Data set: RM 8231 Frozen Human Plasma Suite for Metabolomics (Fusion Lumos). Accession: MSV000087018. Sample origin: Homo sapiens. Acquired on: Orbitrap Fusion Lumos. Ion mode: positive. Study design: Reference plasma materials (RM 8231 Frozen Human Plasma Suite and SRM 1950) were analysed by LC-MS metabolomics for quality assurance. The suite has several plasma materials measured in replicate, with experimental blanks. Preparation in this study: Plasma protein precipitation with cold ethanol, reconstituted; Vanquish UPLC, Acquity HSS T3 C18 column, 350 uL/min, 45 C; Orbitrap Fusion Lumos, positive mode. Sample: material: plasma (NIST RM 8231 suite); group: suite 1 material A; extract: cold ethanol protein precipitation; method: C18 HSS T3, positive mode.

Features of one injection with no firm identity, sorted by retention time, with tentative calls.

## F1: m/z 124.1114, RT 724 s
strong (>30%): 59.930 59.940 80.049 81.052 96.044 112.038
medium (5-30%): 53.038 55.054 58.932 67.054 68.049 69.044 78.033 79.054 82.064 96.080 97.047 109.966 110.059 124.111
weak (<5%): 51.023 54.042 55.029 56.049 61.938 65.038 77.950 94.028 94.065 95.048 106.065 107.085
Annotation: Likely formula C8H13N ([M+H]+, ion C8H14N+). Much of the strong signal is not assigned to this ion.

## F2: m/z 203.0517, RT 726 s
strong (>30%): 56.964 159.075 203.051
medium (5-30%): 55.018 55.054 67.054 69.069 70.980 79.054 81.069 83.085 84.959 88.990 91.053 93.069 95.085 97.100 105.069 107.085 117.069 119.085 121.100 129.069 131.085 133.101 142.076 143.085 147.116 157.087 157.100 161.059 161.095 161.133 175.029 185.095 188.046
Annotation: Ion formula probably C12H11OS+. This ion alone may not settle the call.

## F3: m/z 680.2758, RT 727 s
strong (>30%): 110.070 [C5H8N3+] 296.149
medium (5-30%): 70.064 [C4H8N+] 107.966 130.064 [C9H8N+] 134.959 159.091 [C10H11N2+] 164.920 165.076 [C7H9N4O+] 169.075 [C11H9N2+] 175.090 279.121 [C15H19O5+] 306.119 [C14H12N9+] 324.143 [C17H18N5O2+] 435.180 [C15H27N6O9+]
weak (<5%): 446.491
Annotation: Ion formula probably C31H38N9O9+. This ion alone may not settle the call. Confidence 0.84.

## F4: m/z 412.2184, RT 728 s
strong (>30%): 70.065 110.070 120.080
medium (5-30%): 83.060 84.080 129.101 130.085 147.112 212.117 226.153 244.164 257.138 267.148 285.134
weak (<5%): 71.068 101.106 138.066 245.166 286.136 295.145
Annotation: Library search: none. No formula scored well. Fragments with one fitting formula: 147.112 C6H15N2O2+, 130.085 C6H12NO2+, 129.101 C6H13N2O+, 120.080 C8H10N+, 110.070 C5H8N3+, 84.080 C5H10N+, 83.060 C4H7N2+, 70.065 C4H8N+.

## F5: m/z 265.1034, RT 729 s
strong (>30%): 265.103 [precursor]
medium (5-30%): 55.054 [C4H7+] 57.069 [C4H9+] 60.080 67.054 [C5H7+ loss of C7H11NaO5] 69.069 [C5H9+ loss of C7H9NaO5] 79.053 [C6H7+ loss of C6H11NaO5] 81.069 [C6H9+ loss of C6H9NaO5] 83.085 [C6H11+ loss of C6H7NaO5] 85.028 [C4H5O2+ loss of C8H13NaO3] 91.054 [C7H7+ loss of C5H11NaO5] 93.069 [C7H9+ loss of C5H9NaO5] 95.085 [C7H11+ loss of C5H7NaO5] 97.064 [C6H9O+ loss of C6H9NaO4] 98.975 105.069 [C8H9+ loss of C4H9NaO5] 107.085 [C8H11+ loss of C4H7NaO5] 109.100 [C8H13+ loss of C4H5NaO5] 119.085 [C9H11+ loss of C3H7NaO5] 121.100 [C9H13+ loss of C3H5NaO5] 123.041 [C5H8NaO2+ loss of C7H10O3] 131.084 [C10H11+ loss of C2H7NaO5] 135.117 144.100 144.980 161.799 163.074 [C10H11O2+ loss of C2H7NaO3] 237.905
Annotation: Ion formula probably C12H18NaO5+. Confidence 0.72.

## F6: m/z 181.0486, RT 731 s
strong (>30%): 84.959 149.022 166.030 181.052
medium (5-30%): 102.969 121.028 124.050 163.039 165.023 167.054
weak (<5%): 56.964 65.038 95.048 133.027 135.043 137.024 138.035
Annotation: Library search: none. No formula scored well. Mass differences fit CH4O to 149.022. Fragments with one fitting formula: 124.050 C5H6N3O+.

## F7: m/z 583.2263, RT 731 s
strong (>30%): 100.075 [C5H10NO+] 222.090 [C15H12NO+] 224.127 [C12H18NO3+] 407.195
medium (5-30%): 180.101 [C10H14NO2+] 194.096 [C14H12N+] 196.075 [C13H10NO+] 206.117 [C12H16NO2+] 283.143 583.227 [precursor]
weak (<5%): 56.049 151.075 [C9H11O2+] 184.075 210.090 [C14H12NO+] 431.195 449.205 [C26H29N2O5+ loss of C4H6O5]
Annotation: Likely formula C30H34N2O10 ([M+H]+, ion C30H35N2O10+). Confidence 0.99.
Structure candidates for C30H34N2O10 [M+H]+, most likely first: COc1ccccc1OCCNCC(COc1cccc2[nH]c3ccccc3c12)OC1OC(C(=O)O)C(O)C(O)C1O: 0.30; COc1ccccc1OCCN(CC(O)COc1cccc2[nH]c3ccccc3c12)C1OC(C(=O)O)C(O)C(O)C1O: 0.24; COc1ccccc1OCCNCC(O)COc1cccc2c1c1ccccc1n2C1OC(C(=O)O)C(O)C(O)C1O (in silico): 0.04; COc1ccccc1OCCNCC(COC1OC(C(=O)O)C(O)C(O)C1O)Oc1cccc2[nH]c3ccccc3c12: 0.03; something else: 0.39

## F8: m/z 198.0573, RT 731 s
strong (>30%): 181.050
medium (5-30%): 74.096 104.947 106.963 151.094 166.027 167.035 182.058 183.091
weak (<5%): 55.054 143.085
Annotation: Ion formula C9H12NO2S+; adduct and structure open. A better scan would help confirm this. Much of the strong signal is not assigned to this ion.

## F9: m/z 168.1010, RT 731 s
strong (>30%): 59.940 77.950 93.069 [C7H9+ loss of C2H5NO2] 120.080 [C8H10N+ loss of CH4O2] 150.090 [C9H12NO+ loss of H2O] 168.101 [precursor]
medium (5-30%): 77.038 [C6H5+ loss of C3H9NO2] 79.053 [C6H7+ loss of C3H7NO2] 91.053 [C7H7+ loss of C2H7NO2] 91.966 94.064 [C6H8N+ loss of C3H6O2] 95.048 [C6H7O+ loss of C3H7NO] 107.961 109.976 112.086 121.940 122.059 [C7H8NO+ loss of C2H6O] 136.075 [C8H10NO+ loss of CH4O] 139.951 140.081 150.054 153.066
weak (<5%): 67.054 [C5H7+ loss of C4H7NO2] 69.044 80.049 [C5H6N+ loss of C4H8O2] 89.950 93.945 98.059 105.044 108.080 [C7H10N+ loss of C2H4O2] 114.065 126.054 [C6H8NO2+ loss of C3H6] 139.053 140.061 154.049 166.073
Annotation: Likely (4-methoxy-3,5-dimethyl-2-pyridinyl)methanol, COc1c(C)cnc(CO)c1C (C9H13NO2, [M+H]+). Likely class: Pyridines and derivatives. Confidence 0.73.
Structure candidates for C9H13NO2 [M+H]+, most likely first: (4-methoxy-3,5-dimethyl-2-pyridinyl)methanol, COc1c(C)cnc(CO)c1C: 0.73; something else: 0.27

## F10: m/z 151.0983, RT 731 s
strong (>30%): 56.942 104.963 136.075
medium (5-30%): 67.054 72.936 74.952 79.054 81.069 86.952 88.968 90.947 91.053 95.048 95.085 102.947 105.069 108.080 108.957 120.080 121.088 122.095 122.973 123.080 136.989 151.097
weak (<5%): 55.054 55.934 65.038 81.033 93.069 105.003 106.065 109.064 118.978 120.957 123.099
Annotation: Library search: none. No formula scored well. Mass differences fit CH2O to 121.088. Fragments with one fitting formula: 136.075 C8H10NO+, 123.080 C8H11O+, 122.095 C8H12N+, 120.080 C8H10N+, 108.080 C7H10N+, 105.069 C8H9+, 95.085 C7H11+, 95.048 C6H7O+, 91.053 C7H7+, 81.069 C6H9+, 79.054 C6H7+.

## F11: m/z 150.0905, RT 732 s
strong (>30%): 65.038 [C5H5+ loss of C4H7NO] 66.041 84.959 122.031 150.090 [precursor]
medium (5-30%): 55.934 56.049 [C3H6N+ loss of C6H6O] 56.964 70.065 [C4H8N+ loss of C5H4O] 79.054 [C6H7+ loss of C3H5NO] 80.049 [C5H6N+ loss of C4H6O] 85.962 88.075 90.947 91.054 [C7H7+ loss of C2H5NO] 92.057 93.057 [C6H7N+•] 93.069 [C7H9+ loss of C2H3NO] 94.036 94.064 [C6H8N+ loss of C3H4O] 95.048 [C6H7O+ loss of C3H5N] 105.069 [C8H9+ loss of CH3NO] 106.064 [C7H8N+ loss of C2H4O] 107.072 [C7H9N+•] 108.044 [C6H6NO+ loss of C3H6] 108.080 [C7H10N+ loss of C2H2O] 112.046 120.079 [C8H10N+ loss of CH2O] 121.028 121.039 122.042 122.059 [C7H8NO+ loss of C2H4] 122.095 [C8H12N+ loss of CO] 132.080 [C9H10N+ loss of H2O] 132.101 135.067 [C8H9NO+•]
Annotation: Ion formula probably C9H12NO+. Confidence 0.78.

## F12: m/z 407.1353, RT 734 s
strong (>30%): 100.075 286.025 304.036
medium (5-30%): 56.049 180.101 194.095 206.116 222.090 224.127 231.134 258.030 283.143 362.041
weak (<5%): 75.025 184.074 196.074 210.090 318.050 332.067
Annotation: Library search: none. No formula scored well. Fragments with one fitting formula: 100.075 C5H10NO+, 56.049 C3H6N+.

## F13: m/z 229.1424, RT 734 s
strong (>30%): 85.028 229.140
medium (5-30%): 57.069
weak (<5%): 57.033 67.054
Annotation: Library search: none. Candidate ion formulas, none certain: C12H21O4+ 0.71. The first would be C12H20O4 as [M+H]+. If C12H21O4+: fragments: 85.028 C4H5O2+, 57.069 C4H9+.

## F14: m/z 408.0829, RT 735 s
strong (>30%): 286.025 [C15H9ClNO3+ loss of C4H10O4] 304.036 [C15H11ClNO4+ loss of C4H8O3]
medium (5-30%): 258.030 [C14H9ClNO2+ loss of C5H10O5] 362.041 [C17H13ClNO6+ loss of C2H6O] 408.083 [precursor]
weak (<5%): 332.067 [C17H15ClNO4+ loss of C2H4O3]
Annotation: Tentatively CCOC(=O)c1c(COCC(=O)O)nc(C)c(C(=O)O)c1-c1ccccc1Cl (C19H18ClNO7, [M+H]+). Confidence 0.70.
Structure candidates for C19H18ClNO7 [M+H]+, most likely first: CCOC(=O)c1c(COCC(=O)O)nc(C)c(C(=O)O)c1-c1ccccc1Cl: 0.70; CCOC(=O)c1c(C)nc(CO)c(C(=O)OCC(=O)O)c1-c1ccccc1Cl (in silico): 0.03; something else: 0.27

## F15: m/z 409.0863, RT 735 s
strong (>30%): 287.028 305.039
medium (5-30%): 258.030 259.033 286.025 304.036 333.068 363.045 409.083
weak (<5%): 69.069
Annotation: Ion formula C19H19ClNO7+; adduct and structure open. The selected precursor is its M+1 isotope peak.

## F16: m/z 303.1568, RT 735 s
strong (>30%): 85.028 [C4H5O2+] 86.031
medium (5-30%): 57.069 [C4H9+] 60.080 71.085 [C5H11+] 226.085 243.111 244.161 257.122 258.031 271.151 286.025
weak (<5%): 105.069 180.101 230.036 285.121
Annotation: Tentatively CC1CCCC=CC2CC(O)CC2C(O)C=CC(=O)O1 (C16H24O4, [M+Na]+). A better scan would help confirm this. Confidence 0.57.
Structure candidates for C16H24O4 [M+Na]+, most likely first: CC1CCCC=CC2CC(O)CC2C(O)C=CC(=O)O1: 0.57; something else: 0.43
